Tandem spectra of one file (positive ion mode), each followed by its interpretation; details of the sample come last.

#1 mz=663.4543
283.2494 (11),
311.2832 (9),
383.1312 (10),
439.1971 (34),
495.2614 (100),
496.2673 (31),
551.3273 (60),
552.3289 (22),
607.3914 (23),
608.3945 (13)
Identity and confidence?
The ion is C42H64O4P+. This scan alone may not settle the call. Retention 7.3 min.

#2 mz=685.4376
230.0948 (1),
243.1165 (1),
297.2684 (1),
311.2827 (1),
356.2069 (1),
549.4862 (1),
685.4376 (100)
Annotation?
Tentative composition C37H67O7P2+. This scan alone may not settle the call. Retention 7.3 min.

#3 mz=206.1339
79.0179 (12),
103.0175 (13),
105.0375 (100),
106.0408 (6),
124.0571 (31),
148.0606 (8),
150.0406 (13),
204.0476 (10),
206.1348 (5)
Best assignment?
No confident match or formula. Retention 7.3 min.

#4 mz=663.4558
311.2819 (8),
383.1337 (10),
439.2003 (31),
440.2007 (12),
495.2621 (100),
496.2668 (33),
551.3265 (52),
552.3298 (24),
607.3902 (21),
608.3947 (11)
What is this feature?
The ion is C42H64O4P+. This scan alone may not settle the call. Retention 7.4 min.

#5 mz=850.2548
223.0456 (16) = C7H11O8+,
299.0501 (26),
355.0609 (100),
356.0607 (34) = C14H14NO10+,
357.0573 (21),
359.0197 (35),
360.0188 (15) = C12H10NO12+,
371.0919 (41) = C23H15O5+,
429.0840 (21) = C24H15NO7+•,
445.1127 (14) = C22H21O10+
What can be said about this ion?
Tentative composition C42H44NO18+. This ion alone may not settle the call. Retention 7.6 min.

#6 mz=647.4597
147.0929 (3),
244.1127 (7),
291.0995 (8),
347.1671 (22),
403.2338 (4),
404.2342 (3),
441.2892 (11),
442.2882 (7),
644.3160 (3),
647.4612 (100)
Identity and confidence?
The ion is C42H64O3P+. This scan alone may not settle the call. Retention 7.6 min.

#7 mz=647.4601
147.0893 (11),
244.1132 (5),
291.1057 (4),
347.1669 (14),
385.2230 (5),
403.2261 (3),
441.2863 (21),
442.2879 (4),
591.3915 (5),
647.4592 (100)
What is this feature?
The ion is C42H64O3P+. This scan alone may not settle the call. Retention 7.7 min.

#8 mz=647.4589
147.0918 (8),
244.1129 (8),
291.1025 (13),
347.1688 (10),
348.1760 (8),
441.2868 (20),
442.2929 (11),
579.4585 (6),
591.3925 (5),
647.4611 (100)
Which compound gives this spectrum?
Tentative composition C42H64O3P+. This scan alone may not settle the call. Retention 7.8 min.

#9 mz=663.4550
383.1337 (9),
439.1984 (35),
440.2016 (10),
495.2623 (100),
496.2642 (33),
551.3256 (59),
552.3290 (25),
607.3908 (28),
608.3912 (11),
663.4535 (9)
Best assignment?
The ion is C42H64O4P+. This scan alone may not settle the call. Retention 8.3 min.

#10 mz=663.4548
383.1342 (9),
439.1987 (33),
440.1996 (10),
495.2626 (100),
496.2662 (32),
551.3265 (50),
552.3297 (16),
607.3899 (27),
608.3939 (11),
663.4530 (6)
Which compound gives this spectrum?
The ion is C42H64O4P+. This scan alone may not settle the call. Retention 8.3 min.

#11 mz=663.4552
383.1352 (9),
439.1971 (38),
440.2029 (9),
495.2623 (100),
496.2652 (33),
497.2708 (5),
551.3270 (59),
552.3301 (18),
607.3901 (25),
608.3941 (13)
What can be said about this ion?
The ion is C42H64O4P+. This scan alone may not settle the call. Retention 8.4 min.

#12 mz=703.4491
194.9828 (16),
439.1972 (15),
495.2622 (84) = C28H41NaO4P+,
496.2700 (9),
551.3285 (100) = C34H48O4P+,
564.4734 (7),
607.3898 (80),
608.3959 (11),
663.4535 (55),
701.4130 (15)
Best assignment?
Tentative composition C42H65NaO5P+. Retention 8.5 min.

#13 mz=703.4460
194.9818 (25) = C6H5NaO4P+,
439.1982 (19),
495.2636 (95) = C28H41NaO4P+,
496.2646 (8),
551.3286 (100) = C34H48O4P+,
552.3284 (7),
607.3920 (75) = C38H56O4P+,
608.3981 (10),
663.4589 (55),
701.4155 (15)
Which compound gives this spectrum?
Tentative composition C42H65NaO5P+. Retention 8.5 min.

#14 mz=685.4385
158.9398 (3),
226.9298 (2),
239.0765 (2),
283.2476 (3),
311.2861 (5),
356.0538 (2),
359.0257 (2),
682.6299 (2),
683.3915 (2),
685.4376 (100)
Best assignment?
Tentative composition C42H63NaO4P+. This ion alone may not settle the call. Retention 8.9 min.

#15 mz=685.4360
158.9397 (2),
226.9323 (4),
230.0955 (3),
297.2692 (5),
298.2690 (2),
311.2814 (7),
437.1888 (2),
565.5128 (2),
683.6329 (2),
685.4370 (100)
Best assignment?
The ion is C42H63NaO4P+. This ion alone may not settle the call. Retention 8.9 min.

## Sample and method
Source given for the study: Skin microbe isolates
Acquired on: impact HD
Preparation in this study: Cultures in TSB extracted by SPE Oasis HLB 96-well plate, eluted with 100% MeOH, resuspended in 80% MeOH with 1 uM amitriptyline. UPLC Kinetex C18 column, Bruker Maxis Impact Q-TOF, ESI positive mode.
Material: culture extract of skin isolate
Setting: human skin isolate
Extract: SPE HLB, 100% MeOH elution
Medium: TSB
Title: Human Skin Microbiome Isolates
Accession: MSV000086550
